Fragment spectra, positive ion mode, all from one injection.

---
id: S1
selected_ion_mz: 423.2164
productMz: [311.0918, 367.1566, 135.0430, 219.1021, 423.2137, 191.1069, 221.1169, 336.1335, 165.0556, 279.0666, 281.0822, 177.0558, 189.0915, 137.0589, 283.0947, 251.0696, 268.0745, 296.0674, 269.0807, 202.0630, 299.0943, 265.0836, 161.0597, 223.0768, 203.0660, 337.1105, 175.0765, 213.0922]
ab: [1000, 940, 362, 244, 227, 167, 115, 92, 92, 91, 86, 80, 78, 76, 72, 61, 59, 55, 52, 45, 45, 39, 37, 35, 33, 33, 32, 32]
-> [M+H]+ of C26H30O5; a weak lead is 1-Methoxyficifolinol, COc1c(CC=C(C)C)c(O)cc2c1C1Oc3cc(O)c(CC=C(C)C)cc3C1CO2 or something close to it. Likely class: Isoflavonoids. Confidence 0.51. Retention time: 7.2 min.
Annotated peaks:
  135.0430 C8H7O2+
  137.0589 C8H9O2+
  165.0556 C9H9O3+
  177.0558 C10H9O3+
  189.0915 C12H13O2+
  191.1069 C12H15O2+
  219.1021 C13H15O3+
  221.1169 C13H17O3+
  251.0696 C16H11O3+
  269.0807 C16H13O4+
  279.0666 C17H11O4+
  281.0822 C17H13O4+
  283.0947 C17H15O4+
  299.0943 C17H15O5+
  311.0918 C18H15O5+
  367.1566 C22H23O5+ loss of C4H8
  423.2137 C26H31O5+ (precursor)
Possible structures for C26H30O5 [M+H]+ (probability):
  1-Methoxyficifolinol, COc1c(CC=C(C)C)c(O)cc2c1C1Oc3cc(O)c(CC=C(C)C)cc3C1CO2 0.17
  1-Methoxyerythrabyssin Ii, COc1c(CC=C(C)C)c(O)cc2c1C1Oc3c(ccc(O)c3CC=C(C)C)C1CO2 0.07
  COc1c2c(cc(O)c1CC=C(C)C)OCC(c1ccc(O)c(CC=C(C)C)c1O)=C2 0.04
  COc1c(O)cc2c(c1CC=C(C)C)OC1c3ccc(O)c(CC=C(C)C)c3OCC21 (in silico) 0.03
  none of these 0.69

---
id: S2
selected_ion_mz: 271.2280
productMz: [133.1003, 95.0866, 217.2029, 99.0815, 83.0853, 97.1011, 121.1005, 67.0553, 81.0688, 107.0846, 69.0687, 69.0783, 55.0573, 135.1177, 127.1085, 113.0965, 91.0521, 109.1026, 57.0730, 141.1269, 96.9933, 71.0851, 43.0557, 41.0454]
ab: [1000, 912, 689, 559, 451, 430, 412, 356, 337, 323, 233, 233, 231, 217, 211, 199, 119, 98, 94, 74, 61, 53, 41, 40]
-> Best ion formula, uncertain: C16H31O3+. Confidence 0.79. Retention time: 7.2 min.
Annotated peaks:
  43.0557 C3H7+
  67.0553 C5H7+
  69.0687 C5H9+
  81.0688 C6H9+
  83.0853 C6H11+
  95.0866 C7H11+
  97.1011 C7H13+
  99.0815 C6H11O+
  107.0846 C8H11+
  109.1026 C8H13+
  113.0965 C7H13O+
  121.1005 C9H13+
  133.1003 C10H13+
  135.1177 C10H15+
  141.1269 C9H17O+

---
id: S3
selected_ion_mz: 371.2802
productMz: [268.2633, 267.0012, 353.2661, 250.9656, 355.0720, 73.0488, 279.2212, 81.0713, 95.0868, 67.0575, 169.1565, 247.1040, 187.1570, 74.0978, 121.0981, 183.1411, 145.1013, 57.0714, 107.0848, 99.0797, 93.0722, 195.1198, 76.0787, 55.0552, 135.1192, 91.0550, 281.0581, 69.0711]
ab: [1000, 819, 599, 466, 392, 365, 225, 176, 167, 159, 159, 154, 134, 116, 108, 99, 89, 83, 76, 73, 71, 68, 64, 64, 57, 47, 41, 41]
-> Best ion formula, uncertain: C21H39O5+. Another ion of the same compound would help confirm this. Much of the strong signal is not assigned to this ion. Retention time: 7.2 min.

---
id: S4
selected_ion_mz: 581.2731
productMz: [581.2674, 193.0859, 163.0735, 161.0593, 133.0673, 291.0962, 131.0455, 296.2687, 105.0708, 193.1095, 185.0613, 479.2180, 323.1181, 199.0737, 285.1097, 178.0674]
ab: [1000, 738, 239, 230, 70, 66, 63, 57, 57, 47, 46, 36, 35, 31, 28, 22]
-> Tentatively COc1cc(C(OC)C(COC(=O)CC(C)C)Oc2ccc(C=CCOC(=O)CC(C)C)cc2OC)ccc1O (C31H42O9, [M+Na]+). Likely class: Phenols. Confidence 0.52. Retention time: 7.2 min.
Annotated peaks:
  105.0708 C8H9+
  131.0455 C7H8NaO+
  161.0593 C10H9O2+
  163.0735 C8H12NaO2+
  185.0613 C12H9O2+
  193.0859 C11H13O3+
  581.2674 C31H42NaO9+ (precursor)
Possible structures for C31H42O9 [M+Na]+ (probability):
  COc1cc(C(OC)C(COC(=O)CC(C)C)Oc2ccc(C=CCOC(=O)CC(C)C)cc2OC)ccc1O 0.52
  none of these 0.48

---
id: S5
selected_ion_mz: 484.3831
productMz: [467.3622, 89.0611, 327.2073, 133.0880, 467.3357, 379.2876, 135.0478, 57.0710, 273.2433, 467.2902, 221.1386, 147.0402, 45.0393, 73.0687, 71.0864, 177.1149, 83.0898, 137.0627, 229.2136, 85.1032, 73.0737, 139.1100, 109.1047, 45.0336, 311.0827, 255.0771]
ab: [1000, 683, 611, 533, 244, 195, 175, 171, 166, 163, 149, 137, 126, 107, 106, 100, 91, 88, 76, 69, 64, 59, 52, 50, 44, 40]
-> Best ion formula, uncertain: C24H54NO8+. Confidence 0.58. Retention time: 7.2 min.
Annotated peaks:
  45.0336 C2H5O+
  57.0710 C4H9+
  71.0864 C5H11+
  89.0611 C4H9O2+
  221.1386 C10H21O5+
  467.3622 C24H51O8+ loss of NH3

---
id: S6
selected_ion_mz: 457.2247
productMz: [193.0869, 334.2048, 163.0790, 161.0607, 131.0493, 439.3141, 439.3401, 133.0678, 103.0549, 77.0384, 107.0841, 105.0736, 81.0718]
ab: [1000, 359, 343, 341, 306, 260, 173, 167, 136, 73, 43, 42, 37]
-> Best ion formula, uncertain: C26H33O7+. Confidence 0.83. Retention time: 7.2 min.
Annotated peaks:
  77.0384 C6H5+
  103.0549 C8H7+
  107.0841 C8H11+
  131.0493 C9H7O+
  161.0607 C10H9O2+
  193.0869 C11H13O3+

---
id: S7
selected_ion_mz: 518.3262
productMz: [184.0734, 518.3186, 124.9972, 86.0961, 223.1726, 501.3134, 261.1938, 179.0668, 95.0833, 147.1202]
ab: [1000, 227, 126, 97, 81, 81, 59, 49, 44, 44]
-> C26H49NO7P+; most likely C26H48NO7P as [M+H]+. No structure assigned. Likely class: Glycerophospholipids. Confidence 0.74. Retention time: 7.2 min.
Annotated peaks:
  86.0961 C5H12N+
  184.0734 C5H15NO4P+

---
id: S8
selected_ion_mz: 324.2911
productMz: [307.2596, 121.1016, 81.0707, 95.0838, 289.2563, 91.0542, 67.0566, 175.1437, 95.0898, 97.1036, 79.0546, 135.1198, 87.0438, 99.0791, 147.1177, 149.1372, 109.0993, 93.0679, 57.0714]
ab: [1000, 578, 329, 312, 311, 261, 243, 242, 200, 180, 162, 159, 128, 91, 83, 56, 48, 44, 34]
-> The ion is C20H38NO2+. Much of the strong signal is not assigned to this ion. Retention time: 7.2 min.

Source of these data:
Source given for the study: unidentified soil organisms
Acquired on: TripleTOF 5600
Method: positive mode, TripleTOF 5600
Material: soil
Title: Nitrogen deposition soil samples
Tags: untargeted soil metabolomics
